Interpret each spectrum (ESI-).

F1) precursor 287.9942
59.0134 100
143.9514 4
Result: By mass alone: 59.0134 C2H3O2-. Ranked ion formulas (unconfirmed): C8H8N3O5P2- (score 0.44, explains 93%). Eluted at 2 s. Energy setting: 35.

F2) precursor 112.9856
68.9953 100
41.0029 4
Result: [M-H]- of C2HF3O2; a weak lead is Trifluoroacetic acid, O=C(O)C(F)(F)F or something close to it. Class: Carboxylic acids and derivatives. Eluted at 3 s. Energy setting: 35.
Annotated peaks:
  68.9953: CF3- (CO2 lost)
Structure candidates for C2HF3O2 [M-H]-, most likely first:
  Trifluoroacetic acid, O=C(O)C(F)(F)F 0.49
  something else 0.51

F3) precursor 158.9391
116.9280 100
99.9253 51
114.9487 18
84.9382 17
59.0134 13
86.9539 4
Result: Reads as inorganic or metal-containing ion. Eluted at 3 s. Energy setting: 35.

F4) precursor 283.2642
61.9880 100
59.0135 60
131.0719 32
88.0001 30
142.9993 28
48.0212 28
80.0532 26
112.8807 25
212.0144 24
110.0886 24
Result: Tentative composition C18H35O2-. Much of the strong signal is not assigned to this ion. Eluted at 3 s. Energy setting: 35.

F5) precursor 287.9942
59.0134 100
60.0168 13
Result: By mass alone: 59.0134 C2H3O2-. Ranked ion formulas (unconfirmed): C8H8N3O5P2- (score 0.12, explains 68%). Eluted at 3 s. Energy setting: 35.

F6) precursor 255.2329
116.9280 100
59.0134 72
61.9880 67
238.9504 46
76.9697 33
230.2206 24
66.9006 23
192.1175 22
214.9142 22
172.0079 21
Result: Tentative composition C16H31O2-. Much of the strong signal is not assigned to this ion. Eluted at 4 s. Energy setting: 35.

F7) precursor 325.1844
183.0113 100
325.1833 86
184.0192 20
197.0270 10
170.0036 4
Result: [M-H]- of C18H30O3S; a weak lead is 4-dodecan-6-ylbenzenesulfonic acid, CCCCCCC(CCCCC)c1ccc(S(=O)(=O)O)cc1 or something close to it. Class: Benzene and substituted derivatives. Eluted at 4 s. Energy setting: 35.
Annotated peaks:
  183.0113: C8H7O3S- (C10H22 lost)
  184.0192: C8H8O3S-•
  197.0270: C9H9O3S- (C9H20 lost)
  325.1833: precursor
Structure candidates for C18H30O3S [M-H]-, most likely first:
  4-dodecan-3-ylbenzenesulfonic acid, CCCCCCCCCC(CC)c1ccc(S(=O)(=O)O)cc1 0.30
  4-dodecan-2-ylbenzenesulfonic acid, CCCCCCCCCCC(C)c1ccc(S(=O)(=O)O)cc1 0.09
  4-dodecan-6-ylbenzenesulfonic acid, CCCCCCC(CCCCC)c1ccc(S(=O)(=O)O)cc1 0.03
  4-(4,6,8-trimethylnonan-3-yl)benzenesulfonic acid, CCC(c1ccc(S(=O)(=O)O)cc1)C(C)CC(C)CC(C)C 0.03
  something else 0.55

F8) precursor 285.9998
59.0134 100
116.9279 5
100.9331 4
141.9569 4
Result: By mass alone: 59.0134 C2H3O2-. Ranked ion formulas (unconfirmed): C5H10N3O7P2- (score 0.10, explains 53%). Eluted at 5 s. Energy setting: 35.

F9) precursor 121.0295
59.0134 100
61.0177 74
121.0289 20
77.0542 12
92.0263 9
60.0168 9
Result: C7H5O2-; most likely C7H6O2 as [M-H]-. No structure assigned. Eluted at 5 s. Energy setting: 35.

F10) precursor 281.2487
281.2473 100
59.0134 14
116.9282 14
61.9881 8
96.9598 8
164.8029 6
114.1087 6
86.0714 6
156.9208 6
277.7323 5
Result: Tentative composition C18H33O2-. Eluted at 5 s. Energy setting: 35.

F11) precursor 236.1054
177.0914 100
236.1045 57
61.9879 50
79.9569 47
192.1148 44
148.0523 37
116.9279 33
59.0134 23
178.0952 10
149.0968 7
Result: Mass differences fit CO2 to 192.1148. By mass alone: 59.0134 C2H3O2-. Eluted at 6 s. Energy setting: 35.

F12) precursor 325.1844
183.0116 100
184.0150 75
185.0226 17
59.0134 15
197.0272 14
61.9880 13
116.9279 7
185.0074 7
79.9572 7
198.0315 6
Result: The ion is C18H29O3S-. Class: Benzene and substituted derivatives. A better scan would help confirm this. Eluted at 6 s. Energy setting: 35.
Annotated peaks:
  59.0134: C2H3O2-
  183.0116: C8H7O3S- (C10H22 lost)
  197.0272: C9H9O3S- (C9H20 lost)

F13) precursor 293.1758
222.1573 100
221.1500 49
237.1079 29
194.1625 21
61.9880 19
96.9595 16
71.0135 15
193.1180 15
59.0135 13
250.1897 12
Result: Tentative composition C17H25O4-. Much of the strong signal is not assigned to this ion. Eluted at 6 s. Energy setting: 35.

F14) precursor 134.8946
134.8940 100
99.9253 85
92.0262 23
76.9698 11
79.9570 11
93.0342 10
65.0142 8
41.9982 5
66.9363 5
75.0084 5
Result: Unassigned. Eluted at 6 s. Energy setting: 35.

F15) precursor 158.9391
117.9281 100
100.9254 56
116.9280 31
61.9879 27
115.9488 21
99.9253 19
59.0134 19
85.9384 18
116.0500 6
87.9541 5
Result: Reads as inorganic or metal-containing ion. Eluted at 7 s. Energy setting: 35.

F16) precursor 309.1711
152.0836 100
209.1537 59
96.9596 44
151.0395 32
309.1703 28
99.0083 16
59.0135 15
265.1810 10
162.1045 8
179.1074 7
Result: C17H25O5-; most likely C17H26O5 as [M-H]-. No structure assigned. Eluted at 7 s. Energy setting: 35.
Annotated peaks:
  59.0135: C2H3O2-
  99.0083: C4H3O3-
  151.0395: C8H7O3- (C9H18O2 lost)
  152.0836: C9H12O2-•
  179.1074: C11H15O2- (C6H10O3 lost)
  209.1537: C13H21O2- (C4H4O3 lost)
  309.1703: precursor

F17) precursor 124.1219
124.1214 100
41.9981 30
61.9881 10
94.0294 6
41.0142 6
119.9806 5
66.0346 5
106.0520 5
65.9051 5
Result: No confident match or formula. Eluted at 7 s. Energy setting: 35.

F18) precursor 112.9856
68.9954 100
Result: [M-H]- of C2HF3O2; a weak lead is Trifluoroacetic acid, O=C(O)C(F)(F)F or something close to it. Class: Carboxylic acids and derivatives. Eluted at 7 s. Energy setting: 35.
Annotated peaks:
  68.9954: CF3- (CO2 lost)
Structure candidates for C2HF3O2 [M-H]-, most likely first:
  Trifluoroacetic acid, O=C(O)C(F)(F)F 0.49
  something else 0.51

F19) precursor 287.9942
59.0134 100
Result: By mass alone: 59.0134 C2H3O2-. Ranked ion formulas (unconfirmed): C8H8N3O5P2- (score 0.44, explains 94%). Eluted at 8 s. Energy setting: 35.

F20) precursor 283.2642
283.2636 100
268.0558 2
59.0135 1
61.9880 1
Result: Tentative composition C18H35O2-. Eluted at 8 s. Energy setting: 35.

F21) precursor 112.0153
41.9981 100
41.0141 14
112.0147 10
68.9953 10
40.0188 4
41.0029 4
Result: [M-H]- of C3H3N3O2; best candidate, uncertain: 2H-1,2,4-triazine-3,5-dione, O=c1cn[nH]c(=O)[nH]1. Class: Diazines. Eluted at 8 s. Energy setting: 35.
Annotated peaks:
  40.0188: C2H2N- (CN2O2 lost)
  41.0029: C2HO- (CHN3O lost)
  41.9981: CNO- (C2H2N2O lost)
  112.0147: precursor
Structure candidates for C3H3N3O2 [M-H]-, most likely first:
  2H-1,2,4-triazine-3,5-dione, O=c1cn[nH]c(=O)[nH]1 0.69
  2-amino-1H-imidazole-4,5-dione, NC1=NC(=O)C(=O)N1 0.05
  something else 0.26

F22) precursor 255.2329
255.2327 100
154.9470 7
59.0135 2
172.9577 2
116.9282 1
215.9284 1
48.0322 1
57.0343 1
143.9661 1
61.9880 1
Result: C16H31O2-; most likely C16H32O2 as [M-H]-. No structure assigned. Eluted at 8 s. Energy setting: 35.

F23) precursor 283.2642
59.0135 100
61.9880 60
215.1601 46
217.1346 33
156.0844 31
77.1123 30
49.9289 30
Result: The ion is C18H35O2-. Much of the strong signal is not assigned to this ion. Eluted at 8 s. Energy setting: 35.

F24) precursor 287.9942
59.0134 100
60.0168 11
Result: By mass alone: 59.0134 C2H3O2-. Ranked ion formulas (unconfirmed): C8H8N3O5P2- (score 0.30, explains 68%). Eluted at 9 s. Energy setting: 35.

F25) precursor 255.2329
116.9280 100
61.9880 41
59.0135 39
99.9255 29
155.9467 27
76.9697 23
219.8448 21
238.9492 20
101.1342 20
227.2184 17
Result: Tentative composition C16H31O2-. Much of the strong signal is not assigned to this ion. Eluted at 10 s. Energy setting: 35.

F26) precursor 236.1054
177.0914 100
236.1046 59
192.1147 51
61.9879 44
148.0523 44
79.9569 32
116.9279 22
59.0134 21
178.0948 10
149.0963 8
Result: Mass differences fit CO2 to 192.1147. By mass alone: 59.0134 C2H3O2-. Ranked ion formulas (unconfirmed): C9H19NO4P- (score 0.11, explains 60%). Eluted at 10 s. Energy setting: 35.

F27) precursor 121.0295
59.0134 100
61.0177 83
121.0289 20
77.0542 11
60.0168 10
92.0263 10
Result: C7H5O2-; most likely C7H6O2 as [M-H]-. No structure assigned. Eluted at 10 s. Energy setting: 35.

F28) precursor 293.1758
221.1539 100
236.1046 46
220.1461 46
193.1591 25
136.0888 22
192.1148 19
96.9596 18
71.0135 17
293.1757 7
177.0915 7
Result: Likely CC(C)(C)C1=CC(O)(CCC(=O)O)C=C(C(C)(C)C)C1=O or a close isomer (C17H26O4, [M-H]-). Class: Prenol lipids. Eluted at 11 s. Energy setting: 35.
Annotated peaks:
  71.0135: C3H3O2-
  136.0888: C9H12O-•
  177.0915: C11H13O2- (C6H12O2 lost)
  192.1148: C12H16O2-•
  193.1591: C13H21O- (C4H4O3 lost)
  220.1461: C14H20O2-•
  221.1539: C14H21O2- (C3H4O2 lost)
  236.1046: C13H16O4-•
  293.1757: precursor
Structure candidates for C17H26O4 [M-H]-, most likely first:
  CC(C)(C)C1=CC(O)(CCC(=O)O)C=C(C(C)(C)C)C1=O 0.48
  something else 0.52

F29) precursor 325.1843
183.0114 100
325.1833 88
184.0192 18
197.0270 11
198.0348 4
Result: [M-H]- of C18H30O3S; a weak lead is 4-dodecan-6-ylbenzenesulfonic acid, CCCCCCC(CCCCC)c1ccc(S(=O)(=O)O)cc1 or something close to it. Class: Benzene and substituted derivatives. Eluted at 11 s. Energy setting: 35.
Annotated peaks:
  183.0114: C8H7O3S- (C10H22 lost)
  184.0192: C8H8O3S-•
  197.0270: C9H9O3S- (C9H20 lost)
  325.1833: precursor
Structure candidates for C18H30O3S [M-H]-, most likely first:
  4-dodecan-3-ylbenzenesulfonic acid, CCCCCCCCCC(CC)c1ccc(S(=O)(=O)O)cc1 0.30
  4-dodecan-2-ylbenzenesulfonic acid, CCCCCCCCCCC(C)c1ccc(S(=O)(=O)O)cc1 0.09
  4-dodecan-6-ylbenzenesulfonic acid, CCCCCCC(CCCCC)c1ccc(S(=O)(=O)O)cc1 0.03
  4-(4,6,8-trimethylnonan-3-yl)benzenesulfonic acid, CCC(c1ccc(S(=O)(=O)O)cc1)C(C)CC(C)CC(C)C 0.03
  something else 0.55

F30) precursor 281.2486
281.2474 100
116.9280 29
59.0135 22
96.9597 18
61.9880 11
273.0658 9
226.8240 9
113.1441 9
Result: Tentative composition C18H33O2-. A better scan would help confirm this. Eluted at 11 s. Energy setting: 35.

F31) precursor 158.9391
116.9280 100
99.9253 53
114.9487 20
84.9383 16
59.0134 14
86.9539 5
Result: Reads as inorganic or metal-containing ion. Eluted at 11 s. Energy setting: 35.

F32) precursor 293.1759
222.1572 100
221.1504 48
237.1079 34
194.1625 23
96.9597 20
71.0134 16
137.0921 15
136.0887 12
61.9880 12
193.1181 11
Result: Tentative composition C17H25O4-. Much of the strong signal is not assigned to this ion. Eluted at 11 s. Energy setting: 35.

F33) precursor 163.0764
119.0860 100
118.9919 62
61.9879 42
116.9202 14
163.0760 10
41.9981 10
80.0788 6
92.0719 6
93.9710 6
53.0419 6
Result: The ion is C10H11O2-. Much of the strong signal is not assigned to this ion. Eluted at 12 s. Energy setting: 35.

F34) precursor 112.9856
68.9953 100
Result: [M-H]- of C2HF3O2; a weak lead is Trifluoroacetic acid, O=C(O)C(F)(F)F or something close to it. Class: Carboxylic acids and derivatives. Eluted at 12 s. Energy setting: 35.
Annotated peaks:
  68.9953: CF3- (CO2 lost)
Structure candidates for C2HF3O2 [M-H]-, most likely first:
  Trifluoroacetic acid, O=C(O)C(F)(F)F 0.49
  something else 0.51

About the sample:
Sample origin: Homo sapiens
Mass spectrometer: Thermo Orbitrap Fusion Lumos Tribrid
Sample: clinical group: leukemia, long-term responder to CD19 CAR T therapy; time: day 28 after CAR T infusion; treatment: CD19 CAR T cell therapy; material: bone marrow serum; method: HILIC negative; outcome: Long-term responders
Study: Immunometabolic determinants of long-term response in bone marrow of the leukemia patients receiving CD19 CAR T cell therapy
